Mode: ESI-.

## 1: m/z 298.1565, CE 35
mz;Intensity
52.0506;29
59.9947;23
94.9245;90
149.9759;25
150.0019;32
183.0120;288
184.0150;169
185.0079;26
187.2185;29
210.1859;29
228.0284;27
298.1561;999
Composition C16H25O3S-; not identified further. What was isolated is the M+1 isotope of that ion. RT = 600 s

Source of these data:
Source: Vibrio cholerae
Acquired on: Thermo Fusion Orbitrap
Material: bacterial cells
Genotype: wild type
Method: rp neg
Strain: N16961 background
Sample metadata: sample source: Bacterial origin
Data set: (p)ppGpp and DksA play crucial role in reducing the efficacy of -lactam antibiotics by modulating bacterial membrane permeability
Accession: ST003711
